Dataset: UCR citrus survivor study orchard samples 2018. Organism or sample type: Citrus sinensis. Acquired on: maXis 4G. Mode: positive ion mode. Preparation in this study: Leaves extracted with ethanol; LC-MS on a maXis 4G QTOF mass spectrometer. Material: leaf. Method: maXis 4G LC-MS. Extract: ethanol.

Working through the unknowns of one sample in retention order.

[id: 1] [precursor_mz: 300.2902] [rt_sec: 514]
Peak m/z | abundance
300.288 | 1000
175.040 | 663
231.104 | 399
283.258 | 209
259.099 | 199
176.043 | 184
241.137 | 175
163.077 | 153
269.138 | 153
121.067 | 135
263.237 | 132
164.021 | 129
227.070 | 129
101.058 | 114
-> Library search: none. Formula: undetermined.

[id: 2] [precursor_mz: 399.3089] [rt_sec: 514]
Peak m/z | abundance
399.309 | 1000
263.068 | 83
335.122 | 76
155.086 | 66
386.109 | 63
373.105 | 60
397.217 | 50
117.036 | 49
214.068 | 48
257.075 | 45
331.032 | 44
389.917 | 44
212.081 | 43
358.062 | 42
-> Ion formula probably C26H40NO2+. The selected precursor is its M+1 isotope peak.

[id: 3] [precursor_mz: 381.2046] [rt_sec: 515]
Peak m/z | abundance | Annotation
313.143 | 1000 | C19H21O4+
381.208 | 203 | C24H29O4+ (precursor)
257.074 | 169 | 
259.098 | 152 | 
271.094 | 144 | 
350.107 | 126 | 
245.077 | 108 | 
201.052 | 102 | 
203.036 | 83 | 
379.213 | 82 | 
215.035 | 79 | 
351.100 | 77 | 
229.050 | 76 | C13H9O4+
315.144 | 73 | 
-> C24H29O4+; most likely C24H28O4 as [M+H]+. No structure assigned. Likely class: Coumarins and derivatives. A better scan would help confirm this. Estimated probability 0.80.
Candidates for C24H28O4 [M+H]+, with the chance of each: Ponfolin, C=CC(C)(C)Oc1c2c(c(C(C)(C)C=C)c3oc(=O)ccc13)OC(C)(C)C=C2 (34%); Clausarin, C=CC(C)(C)c1cc2c(O)c3c(c(C(C)(C)C=C)c2oc1=O)OC(C)(C)C=C3 (4%); something else (62%)

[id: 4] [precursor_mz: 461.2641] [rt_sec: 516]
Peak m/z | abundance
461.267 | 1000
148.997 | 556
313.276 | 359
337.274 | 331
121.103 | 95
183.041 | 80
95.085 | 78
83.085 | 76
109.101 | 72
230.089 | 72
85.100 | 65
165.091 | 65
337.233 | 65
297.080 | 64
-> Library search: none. Candidate ion formulas, none certain: C25H37N2O6+ 0.28. Low-mass fragments fit 165.091 C10H13O2+, 109.101 C8H13+, 95.085 C7H11+, 85.100 C6H13+, 83.085 C6H11+.

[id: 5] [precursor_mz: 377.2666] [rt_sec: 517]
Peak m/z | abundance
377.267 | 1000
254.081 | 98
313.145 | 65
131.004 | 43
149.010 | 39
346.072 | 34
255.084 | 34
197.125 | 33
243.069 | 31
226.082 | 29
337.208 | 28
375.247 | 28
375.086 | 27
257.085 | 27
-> Composition C21H38NaO4+; not identified further. This ion alone may not settle the call.

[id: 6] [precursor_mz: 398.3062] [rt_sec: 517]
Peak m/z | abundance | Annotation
121.064 | 1000 | C8H9O+
138.091 | 874 | C8H12NO+
398.303 | 390 | C26H40NO2+ (precursor)
122.065 | 205 | 
302.204 | 128 | C23H26+•
261.223 | 114 | 
290.206 | 107 | 
109.101 | 94 | C8H13+
177.125 | 92 | 
123.073 | 80 | 
136.076 | 77 | C8H10NO+
139.097 | 76 | 
81.068 | 73 | 
145.103 | 72 | 
-> C26H40NO2+; most likely C26H39NO2 as [M+H]+. No structure assigned. Estimated probability 0.84.

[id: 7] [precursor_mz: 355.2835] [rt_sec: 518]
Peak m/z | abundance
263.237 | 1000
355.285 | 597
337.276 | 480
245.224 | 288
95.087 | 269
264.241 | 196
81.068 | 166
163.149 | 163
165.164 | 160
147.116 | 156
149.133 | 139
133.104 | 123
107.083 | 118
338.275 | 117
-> Composition C21H39O4+; not identified further. A better scan would help confirm this.

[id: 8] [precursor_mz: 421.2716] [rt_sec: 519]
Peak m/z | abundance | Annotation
183.042 | 1000 | C5H12O5P+
155.011 | 345 | C3H8O5P+
98.984 | 130 | H4O4P+
185.052 | 57 | 
123.117 | 55 | C9H15+
184.047 | 52 | 
311.149 | 41 | 
361.093 | 41 | 
109.101 | 40 | 
397.205 | 40 | 
181.085 | 38 | 
79.057 | 35 | 
305.226 | 33 | 
163.147 | 32 | 
-> Ion formula probably C21H42O6P+. A better scan would help confirm this. Estimated probability 0.79.
Candidates for C21H41O6P [M+H]+, with the chance of each: CCCCCCCCCCCCCCCC(=O)OC=CCOP(=O)(O)OCC (15%); CCCCCCCC=CCCCCCCCCC1OCC(COP(=O)(O)O)O1 (9%); CPA(18:0/0:0), CCCCCCCCCCCCCCCCCC(=O)OCC1COP(=O)(O)O1 (8%); CCCCCCCCC=CCCCCCCCC1OCC(COP(=O)(O)O)O1 (5%); something else (63%)

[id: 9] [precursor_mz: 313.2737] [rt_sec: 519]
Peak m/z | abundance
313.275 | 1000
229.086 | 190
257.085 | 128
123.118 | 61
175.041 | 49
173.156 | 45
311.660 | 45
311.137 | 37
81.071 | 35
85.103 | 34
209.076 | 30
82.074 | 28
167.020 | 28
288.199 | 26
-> Composition C19H37O3+; not identified further. A better scan would help confirm this.

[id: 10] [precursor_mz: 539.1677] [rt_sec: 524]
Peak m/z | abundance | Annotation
281.079 | 1000 | C15H14NaO4+
299.085 | 242 | 
282.079 | 186 | 
277.211 | 38 | 
282.283 | 31 | 
-> Composition C30H28NaO8+; not identified further. A better scan would help confirm this. Estimated probability 0.96.

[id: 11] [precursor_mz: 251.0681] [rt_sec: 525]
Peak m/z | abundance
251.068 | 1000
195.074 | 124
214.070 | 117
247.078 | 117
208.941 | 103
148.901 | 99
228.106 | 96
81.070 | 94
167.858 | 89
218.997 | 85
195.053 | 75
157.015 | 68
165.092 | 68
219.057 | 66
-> Ion formula probably C14H12NaO3+. A better scan would help confirm this.

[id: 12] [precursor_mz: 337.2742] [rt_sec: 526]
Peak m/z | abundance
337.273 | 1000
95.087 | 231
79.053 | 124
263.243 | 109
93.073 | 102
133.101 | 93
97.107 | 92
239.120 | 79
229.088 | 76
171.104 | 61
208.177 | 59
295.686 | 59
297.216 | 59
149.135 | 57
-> Ion formula probably C21H37O3+.

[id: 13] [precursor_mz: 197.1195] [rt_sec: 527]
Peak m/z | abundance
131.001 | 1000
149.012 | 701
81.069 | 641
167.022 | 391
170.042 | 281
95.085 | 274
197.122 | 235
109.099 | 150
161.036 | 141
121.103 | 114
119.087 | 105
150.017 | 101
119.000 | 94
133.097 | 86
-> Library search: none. Formula: undetermined.

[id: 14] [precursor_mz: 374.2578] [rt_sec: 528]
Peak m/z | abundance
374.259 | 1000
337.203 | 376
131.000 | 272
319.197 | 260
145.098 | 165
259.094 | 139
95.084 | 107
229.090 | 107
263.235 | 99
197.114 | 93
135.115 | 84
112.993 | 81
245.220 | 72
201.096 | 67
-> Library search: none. Formula: undetermined.

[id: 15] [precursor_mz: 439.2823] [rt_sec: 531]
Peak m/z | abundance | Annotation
183.042 | 1000 | C5H12O5P+
313.274 | 891 | C19H37O3+
314.278 | 218 | 
155.010 | 192 | C3H8O5P+
421.272 | 153 | C21H42O6P+
201.053 | 127 | C5H14O6P+
127.015 | 101 | C2H8O4P+
98.984 | 75 | H4O4P+
184.043 | 74 | 
317.177 | 71 | 
335.191 | 40 | 
95.084 | 38 | 
273.076 | 34 | 
-> [M+H]+ of C21H43O7P; a weak lead is CCCCCCCCCCCCCCCC(=O)OCC(O)COP(=O)(O)OCC or something close to it. Likely class: Glycerophospholipids. Estimated probability 0.67.
Candidates for C21H43O7P [M+H]+, with the chance of each: CCCCCCCCCCCCCCCC(=O)OCC(O)COP(=O)(O)OCC (67%); CCCCCCCCCCCCCCCC(=O)OCC(O)COP(=O)(OC)OC (7%); something else (26%)
